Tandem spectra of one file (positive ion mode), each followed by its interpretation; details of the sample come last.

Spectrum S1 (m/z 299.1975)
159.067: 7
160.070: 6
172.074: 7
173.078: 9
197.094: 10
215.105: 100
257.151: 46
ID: C20H27O2+; most likely C20H26O2 as [M+H]+. No structure assigned. (p = 0.81). Retention 293 s.
Structure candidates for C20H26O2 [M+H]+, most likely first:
  Cc1cc(O)c(C(C)C)cc1-c1cc(C(C)C)c(O)cc1C, p=0.27
  Cc1cc(O)c(-c2c(O)cc(C)cc2C(C)C)c(C(C)C)c1, p=0.06
  Cc1cc(-c2cc(C)cc(C(C)C)c2O)c(O)c(C(C)C)c1, p=0.06
  Cc1cc(-c2cc(C)c(O)cc2C(C)C)c(C(C)C)cc1O, p=0.05
  Cc1cc(-c2cc(C)c(O)c(C(C)C)c2)cc(C(C)C)c1O, p=0.04
  not listed, p=0.52
Peak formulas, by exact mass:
  257.151 C17H21O2+ (loss of C3H6)
  215.105 C14H15O2+ (loss of C6H12)
  197.094 C14H13O+

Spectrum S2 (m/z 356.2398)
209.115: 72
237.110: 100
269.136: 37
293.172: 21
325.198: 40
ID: C19H34NO5+; most likely C19H30O5 as [M+NH4]+. No structure assigned. A better scan would help confirm this. (p = 0.71). Retention 293 s.
Peak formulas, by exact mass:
  325.198 C18H29O5+ (loss of CH5N)
  293.172 C17H25O4+ (loss of C2H9NO)
  269.136 C14H21O5+ (loss of C5H13N)
  209.115 C12H17O3+

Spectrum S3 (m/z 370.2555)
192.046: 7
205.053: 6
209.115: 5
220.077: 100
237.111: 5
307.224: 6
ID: Ion formula C20H36NO5+; adduct and structure open. A better scan would help confirm this. Some main peaks are unassigned, so the spectrum may be mixed. Retention 295 s.

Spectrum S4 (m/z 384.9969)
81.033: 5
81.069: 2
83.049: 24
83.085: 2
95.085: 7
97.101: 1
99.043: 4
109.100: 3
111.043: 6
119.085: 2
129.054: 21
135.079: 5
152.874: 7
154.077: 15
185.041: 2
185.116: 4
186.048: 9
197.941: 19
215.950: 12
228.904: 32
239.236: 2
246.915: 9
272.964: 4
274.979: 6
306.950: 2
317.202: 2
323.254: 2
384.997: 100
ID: Reads as inorganic or metal-containing ion. (p = 0.80). Retention 296 s.

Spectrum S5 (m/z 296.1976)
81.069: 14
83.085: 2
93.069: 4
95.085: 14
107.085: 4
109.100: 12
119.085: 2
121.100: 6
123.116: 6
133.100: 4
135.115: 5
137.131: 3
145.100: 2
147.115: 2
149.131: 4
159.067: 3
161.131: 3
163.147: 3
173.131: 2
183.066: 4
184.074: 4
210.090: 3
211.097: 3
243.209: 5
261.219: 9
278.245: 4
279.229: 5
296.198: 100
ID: Tentative composition C20H26NO+. A better scan would help confirm this. (p = 0.72). Retention 301 s.
Peak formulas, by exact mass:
  296.198 C20H26NO+ (precursor)
  211.097 C14H13NO+•
  210.090 C14H12NO+ (loss of C6H14)
  184.074 C12H10NO+
  183.066 C12H9NO+•
  173.131 C13H17+
  163.147 C12H19+
  161.131 C12H17+
  159.067 C10H9NO+•
  149.131 C11H17+
  147.115 C11H15+
  145.100 C11H13+
  137.131 C10H17+
  135.115 C10H15+
  133.100 C10H13+
  123.116 C9H15+
  121.100 C9H13+
  119.085 C9H11+
  109.100 C8H13+
  107.085 C8H11+
  95.085 C7H11+
  93.069 C7H9+
  83.085 C6H11+
  81.069 C6H9+

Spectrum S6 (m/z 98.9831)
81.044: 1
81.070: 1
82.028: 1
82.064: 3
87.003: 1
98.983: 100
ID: Tentative composition H4O4P+. Possibly formed in the source. Retention 301 s.

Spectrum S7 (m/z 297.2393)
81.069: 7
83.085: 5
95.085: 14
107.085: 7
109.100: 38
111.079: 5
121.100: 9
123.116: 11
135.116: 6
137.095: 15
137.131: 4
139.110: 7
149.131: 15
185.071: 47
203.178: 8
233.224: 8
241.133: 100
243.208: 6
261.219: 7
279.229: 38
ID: C18H33O3+; most likely C18H32O3 as [M+H]+. No structure assigned. Retention 303 s.

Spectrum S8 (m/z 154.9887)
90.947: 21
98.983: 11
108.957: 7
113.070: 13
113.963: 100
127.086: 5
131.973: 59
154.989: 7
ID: Reads as inorganic or metal-containing ion. (p = 0.80). Retention 304 s.

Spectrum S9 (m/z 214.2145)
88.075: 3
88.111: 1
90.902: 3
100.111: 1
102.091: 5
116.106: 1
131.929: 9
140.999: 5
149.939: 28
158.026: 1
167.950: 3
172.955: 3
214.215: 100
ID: Tentative composition C13H28NO+. Retention 304 s.

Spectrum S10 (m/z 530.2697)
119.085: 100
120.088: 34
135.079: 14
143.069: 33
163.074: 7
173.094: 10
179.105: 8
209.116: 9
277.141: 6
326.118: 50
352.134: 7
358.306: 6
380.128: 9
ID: [M+NH4]+ of C29H36O8; best candidate, uncertain: C=C(C)C(=O)OCC(O)COc1ccc(C(C)(C)c2ccc(OCC(O)COC(=O)C(=C)C)cc2)cc1. Class: Benzene and substituted derivatives. (p = 0.65). Retention 306 s.
Structure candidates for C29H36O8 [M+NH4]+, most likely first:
  C=C(C)C(=O)OCC(O)COc1ccc(C(C)(C)c2ccc(OCC(O)COC(=O)C(=C)C)cc2)cc1, p=0.65
  CC=CC(=O)OCC(O)COc1ccc(C(C)(C)c2ccc(OCC(O)COC(=O)C=CC)cc2)cc1, p=0.16
  C=C(C)C(=O)OC(C)(O)COc1ccc(C(C)(C)c2ccc(OCC(C)(O)OC(=O)C(=C)C)cc2)cc1, p=0.05
  C=C(C)C(=O)OC(Oc1ccc(C(C)(C)c2ccc(OC(OC(=O)C(=C)C)C(C)O)cc2)cc1)C(C)O, p=0.04
  not listed, p=0.10
Peak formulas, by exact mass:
  277.141 C16H21O4+
  209.116 C12H17O3+
  179.105 C11H15O2+
  173.094 C12H13O+
  163.074 C10H11O2+
  143.069 C7H11O3+
  135.079 C9H11O+
  119.085 C9H11+

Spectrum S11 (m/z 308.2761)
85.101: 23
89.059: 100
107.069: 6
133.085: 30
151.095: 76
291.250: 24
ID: [M+NH4]+ of C16H34O4; a weak lead is 2-[2-(2-decoxyethoxy)ethoxy]ethanol, CCCCCCCCCCOCCOCCOCCO or something close to it. Class: Organooxygen compounds. (p = 0.56). Retention 307 s.
Structure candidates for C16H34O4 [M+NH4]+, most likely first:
  2-[2-(2-decoxyethoxy)ethoxy]ethanol, CCCCCCCCCCOCCOCCOCCO, p=0.56
  2-[2-[2-(8-methylnonoxy)ethoxy]ethoxy]ethanol, CC(C)CCCCCCCOCCOCCOCCO, p=0.11
  not listed, p=0.33
Peak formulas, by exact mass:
  291.250 C16H35O4+ (loss of NH3)
  151.095 C6H15O4+
  107.069 C4H11O3+
  85.101 C6H13+

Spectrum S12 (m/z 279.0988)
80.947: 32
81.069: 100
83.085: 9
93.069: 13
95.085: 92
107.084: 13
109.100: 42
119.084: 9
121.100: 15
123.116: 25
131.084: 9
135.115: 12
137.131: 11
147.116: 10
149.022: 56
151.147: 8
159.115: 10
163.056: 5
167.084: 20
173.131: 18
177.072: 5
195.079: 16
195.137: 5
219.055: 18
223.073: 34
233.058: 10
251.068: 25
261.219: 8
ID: Losses from the precursor: C2H4 to 251.068. Candidate ion formulas, none certain: C18H15O3+ (score 0.84, explains 82%). Under C18H15O3+: main product ions: 251.068 C16H11O3+, 233.058 C16H9O2+, 223.073 C15H11O2+, 195.079 C14H11O+, 167.084 C13H11+, 149.022 C8H5O3+, 131.084 C10H11+, 93.069 C7H9+, 81.069 C6H9+. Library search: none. Retention 307 s.

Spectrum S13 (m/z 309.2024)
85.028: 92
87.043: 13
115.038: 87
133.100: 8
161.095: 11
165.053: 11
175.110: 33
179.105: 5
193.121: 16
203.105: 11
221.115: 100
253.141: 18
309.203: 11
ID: C18H29O4+; most likely C18H28O4 as [M+H]+. No structure assigned. (p = 0.84). Retention 308 s.
Peak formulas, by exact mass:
  309.203 C18H29O4+ (precursor)
  253.141 C14H21O4+ (loss of C4H8)
  221.115 C13H17O3+ (loss of C5H12O)
  193.121 C12H17O2+
  179.105 C11H15O2+
  175.110 C12H15O+
  165.053 C9H9O3+
  161.095 C11H13O+
  133.100 C10H13+
  115.038 C5H7O3+
  87.043 C4H7O2+
  85.028 C4H5O2+

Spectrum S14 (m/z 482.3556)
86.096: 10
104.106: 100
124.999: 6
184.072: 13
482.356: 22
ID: Likely the lipid LPC O-16:0 (C24H52NO6P, [M+H]+). (p = 0.84). Retention 310 s.
Peak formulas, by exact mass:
  482.356 C24H53NO6P+ (precursor)
  184.072 C5H15NO4P+
  124.999 C2H6O4P+
  104.106 C5H14NO+
  86.096 C5H12N+

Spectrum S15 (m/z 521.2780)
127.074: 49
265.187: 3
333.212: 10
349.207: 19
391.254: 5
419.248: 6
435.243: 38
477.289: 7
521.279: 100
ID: [M+Na]+ of C25H42N2O8; a weak lead is C=C(C)C(=O)OCC(C)OC(=O)NCC(C)(C)CC(C)CCNC(=O)OCC(C)OC(=O)C(=C)C or something close to it. (p = 0.50). Retention 312 s.
Peak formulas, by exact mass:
  521.279 C25H42N2NaO8+ (precursor)
  477.289 C24H42N2NaO6+ (loss of CO2)
  435.243 C21H36N2NaO6+ (loss of C4H6O2)
  419.248 C21H36N2NaO5+
  391.254 C20H36N2NaO4+
  349.207 C17H30N2NaO4+
  333.212 C17H30N2NaO3+
  265.187 C13H26N2NaO2+
  127.074 C7H11O2+

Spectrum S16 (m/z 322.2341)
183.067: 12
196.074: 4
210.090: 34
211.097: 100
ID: Tentative composition C19H32NO3+. A better scan would help confirm this. Some main peaks are unassigned, so the spectrum may be mixed. Retention 312 s.

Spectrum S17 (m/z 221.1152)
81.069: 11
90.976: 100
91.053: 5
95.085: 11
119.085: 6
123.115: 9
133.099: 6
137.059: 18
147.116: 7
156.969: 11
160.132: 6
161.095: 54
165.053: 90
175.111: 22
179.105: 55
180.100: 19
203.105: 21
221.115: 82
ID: Ion formula C13H17O3+; adduct and structure open. (p = 0.99). Retention 313 s.
Peak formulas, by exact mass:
  221.115 C13H17O3+ (precursor)
  203.105 C13H15O2+ (loss of H2O)
  179.105 C11H15O2+ (loss of C2H2O)
  175.111 C12H15O+ (loss of CH2O2)
  165.053 C9H9O3+ (loss of C4H8)
  161.095 C11H13O+ (loss of C2H4O2)
  147.116 C11H15+ (loss of C2H2O3)
  137.059 C8H9O2+ (loss of C5H8O)
  123.115 C9H15+ (loss of C4H2O3)
  119.085 C9H11+
  95.085 C7H11+
  91.053 C7H7+
  81.069 C6H9+

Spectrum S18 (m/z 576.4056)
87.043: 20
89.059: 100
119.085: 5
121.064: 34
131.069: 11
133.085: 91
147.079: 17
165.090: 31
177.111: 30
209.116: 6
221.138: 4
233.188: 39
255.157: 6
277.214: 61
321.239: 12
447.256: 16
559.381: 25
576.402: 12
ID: [M+NH4]+ of C30H54O9; best candidate, uncertain: Anapoe-X-114, CC(C)(C)CC(C)(C)c1ccc(OCCOCCOCCOCCOCCOCCOCCOCCO)cc1. (p = 0.53). Retention 315 s.
Structure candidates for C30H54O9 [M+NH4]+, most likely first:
  Anapoe-X-114, CC(C)(C)CC(C)(C)c1ccc(OCCOCCOCCOCCOCCOCCOCCOCCO)cc1, p=0.53
  CCCCCCCCc1ccc(OCCOCCOCCOCCOCCOCCOCCOCCO)cc1, p=0.11
  not listed, p=0.36
Peak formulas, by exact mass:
  576.402 C30H58NO9+ (precursor)
  559.381 C30H55O9+ (loss of NH3)
  447.256 C22H39O9+
  277.214 C18H29O2+
  255.157 C14H23O4+
  233.188 C16H25O+
  209.116 C12H17O3+
  177.111 C8H17O4+
  165.090 C10H13O2+
  147.079 C10H11O+
  133.085 C6H13O3+
  131.069 C6H11O3+
  121.064 C8H9O+
  119.085 C9H11+
  89.059 C4H9O2+
  87.043 C4H7O2+

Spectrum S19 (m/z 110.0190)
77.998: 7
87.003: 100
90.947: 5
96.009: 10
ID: Reads as magnesium adduct ion (MgC2H4N3O+). (p = 0.92). Retention 315 s.

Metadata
Species: Homo sapiens
Acquired on: Q Exactive
Material: tooth powder
Extract: methanol-water (1:1)
Method: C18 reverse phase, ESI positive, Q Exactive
Clinical group: no disease reported
Title: phase2 1000 teeth
Repository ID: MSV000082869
